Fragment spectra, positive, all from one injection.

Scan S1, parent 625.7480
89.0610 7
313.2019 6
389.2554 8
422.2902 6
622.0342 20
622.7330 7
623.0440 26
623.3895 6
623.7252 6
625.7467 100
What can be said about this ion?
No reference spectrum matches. No confident formula. By mass alone: 89.0610 C4H9O2+. Observed at 8.7 min.

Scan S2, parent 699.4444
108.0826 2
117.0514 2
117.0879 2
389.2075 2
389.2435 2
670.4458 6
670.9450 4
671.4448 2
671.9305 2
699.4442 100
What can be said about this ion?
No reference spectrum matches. No confident formula. Observed at 8.6 min.

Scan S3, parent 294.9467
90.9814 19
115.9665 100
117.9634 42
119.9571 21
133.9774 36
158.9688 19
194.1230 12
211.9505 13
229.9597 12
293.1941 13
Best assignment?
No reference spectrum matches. No confident formula. Observed at 12.6 min.

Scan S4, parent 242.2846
100.1119 39 C6H14N+
128.1419 5
130.0021 4
130.1591 15 C8H20N+
142.1593 84 C9H20N+
143.1643 18
184.2063 31 C12H26N+ loss of C4H10
186.2212 39 C12H28N+ loss of C4H8
187.2272 8
242.2849 100 precursor
What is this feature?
[M]+ of C16H36N, probably Tetrabutylammonium, CCCC[N+](CCCC)(CCCC)CCCC. Likely class: Organonitrogen compounds. (p = 0.81). Observed at 14.0 min.
Possible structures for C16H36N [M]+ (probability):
Tetrabutylammonium, CCCC[N+](CCCC)(CCCC)CCCC 81%
none of these 19%

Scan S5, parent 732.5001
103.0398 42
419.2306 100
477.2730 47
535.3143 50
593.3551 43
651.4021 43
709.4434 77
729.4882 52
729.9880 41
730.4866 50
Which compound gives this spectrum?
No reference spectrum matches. No confident formula. Observed at 8.5 min.

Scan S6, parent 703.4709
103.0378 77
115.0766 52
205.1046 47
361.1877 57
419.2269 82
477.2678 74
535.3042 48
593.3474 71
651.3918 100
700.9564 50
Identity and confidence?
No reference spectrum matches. No confident formula. By mass alone: 115.0766 C6H11O2+, 103.0378 C4H7O3+. Observed at 8.3 min.

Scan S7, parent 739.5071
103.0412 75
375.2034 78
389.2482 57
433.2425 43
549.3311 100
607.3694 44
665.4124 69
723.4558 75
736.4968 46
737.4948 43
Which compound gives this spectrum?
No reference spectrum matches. No confident formula. Observed at 8.7 min.

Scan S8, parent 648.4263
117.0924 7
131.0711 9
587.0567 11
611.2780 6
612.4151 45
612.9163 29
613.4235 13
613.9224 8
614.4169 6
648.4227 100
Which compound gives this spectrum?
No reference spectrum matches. No confident formula. By mass alone: 117.0924 C6H13O2+. Observed at 8.3 min.

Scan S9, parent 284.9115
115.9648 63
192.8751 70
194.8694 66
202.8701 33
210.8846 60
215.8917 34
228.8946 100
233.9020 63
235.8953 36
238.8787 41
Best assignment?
Likely inorganic or metal-containing ion. (p = 0.80). Observed at 13.9 min.

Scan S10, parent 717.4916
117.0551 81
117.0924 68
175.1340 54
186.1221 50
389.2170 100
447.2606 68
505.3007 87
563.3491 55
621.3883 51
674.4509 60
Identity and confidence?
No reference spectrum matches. No confident formula. By mass alone: 117.0924 C6H13O2+, 117.0551 C5H9O3+. Observed at 8.8 min.

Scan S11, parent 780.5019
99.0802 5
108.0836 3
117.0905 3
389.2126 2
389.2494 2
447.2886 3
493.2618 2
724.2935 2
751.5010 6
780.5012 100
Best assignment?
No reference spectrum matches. No confident formula. Observed at 8.2 min.

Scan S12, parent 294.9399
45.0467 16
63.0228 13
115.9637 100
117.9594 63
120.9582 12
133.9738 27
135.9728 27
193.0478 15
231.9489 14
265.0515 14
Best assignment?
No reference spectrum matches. No confident formula. By mass alone: 63.0228 C5H3+. Observed at 13.8 min.

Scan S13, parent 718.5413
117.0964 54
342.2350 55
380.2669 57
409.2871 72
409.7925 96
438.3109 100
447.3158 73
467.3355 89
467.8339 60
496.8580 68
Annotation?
Best ion formula, uncertain: C39H77NO8P+. A better scan would help confirm this. Observed at 11.5 min.

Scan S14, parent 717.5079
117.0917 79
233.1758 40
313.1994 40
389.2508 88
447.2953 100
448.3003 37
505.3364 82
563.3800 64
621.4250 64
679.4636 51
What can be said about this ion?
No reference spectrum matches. No confident formula. Observed at 9.1 min.

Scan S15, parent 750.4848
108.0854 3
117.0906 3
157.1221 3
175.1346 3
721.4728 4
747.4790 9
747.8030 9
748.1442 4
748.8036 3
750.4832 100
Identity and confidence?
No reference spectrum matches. No confident formula. Observed at 8.7 min.

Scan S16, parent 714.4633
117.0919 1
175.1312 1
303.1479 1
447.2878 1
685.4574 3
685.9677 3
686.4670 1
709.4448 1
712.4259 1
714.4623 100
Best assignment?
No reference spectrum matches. No confident formula. Losses from the precursor: CO to 686.4670. By mass alone: 117.0919 C6H13O2+. Observed at 8.3 min.

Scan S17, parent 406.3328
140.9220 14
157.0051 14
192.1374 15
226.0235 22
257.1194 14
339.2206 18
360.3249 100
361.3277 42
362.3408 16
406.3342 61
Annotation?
Best ion formula, uncertain: C25H44NO3+. Much of the strong signal is not assigned to this ion. Observed at 8.5 min.

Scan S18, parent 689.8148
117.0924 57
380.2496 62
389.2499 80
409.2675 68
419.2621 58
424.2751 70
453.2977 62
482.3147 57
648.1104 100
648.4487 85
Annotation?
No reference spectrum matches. No confident formula. By mass alone: 117.0924 C6H13O2+. Observed at 10.6 min.

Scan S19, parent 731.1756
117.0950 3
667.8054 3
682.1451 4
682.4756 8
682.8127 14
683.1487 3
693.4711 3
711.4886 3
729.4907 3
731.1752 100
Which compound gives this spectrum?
Best ion formula, uncertain: C32H36NaO18+. A better scan would help confirm this. Observed at 10.7 min.

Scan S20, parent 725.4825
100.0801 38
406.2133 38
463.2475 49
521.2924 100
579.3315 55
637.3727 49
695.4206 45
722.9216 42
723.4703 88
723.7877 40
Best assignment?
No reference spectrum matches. No confident formula. Observed at 8.3 min.

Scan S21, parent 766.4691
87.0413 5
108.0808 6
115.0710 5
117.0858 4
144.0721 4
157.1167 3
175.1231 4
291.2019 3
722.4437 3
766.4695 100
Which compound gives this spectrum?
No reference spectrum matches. No confident formula. By mass alone: 108.0808 C7H10N+. Observed at 9.5 min.

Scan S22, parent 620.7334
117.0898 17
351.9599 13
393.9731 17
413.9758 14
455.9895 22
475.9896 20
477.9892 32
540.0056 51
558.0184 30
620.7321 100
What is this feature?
Likely inorganic or metal-containing ion. (p = 0.80). Observed at 8.6 min.

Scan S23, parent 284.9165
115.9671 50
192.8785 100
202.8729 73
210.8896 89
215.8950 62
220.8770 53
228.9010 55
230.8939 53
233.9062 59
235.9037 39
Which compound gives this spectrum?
Likely inorganic or metal-containing ion. (p = 0.80). Observed at 13.4 min.

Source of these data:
Organism or sample type: Mus musculus
MS platform: maXis
Study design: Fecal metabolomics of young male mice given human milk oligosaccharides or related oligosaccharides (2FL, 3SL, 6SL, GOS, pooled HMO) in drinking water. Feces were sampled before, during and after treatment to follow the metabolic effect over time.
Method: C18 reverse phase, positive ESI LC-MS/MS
Material: feces
Time: d1 before treatment
Treatment stage: Pre-treatment
Treatment: 2FL in drinking water
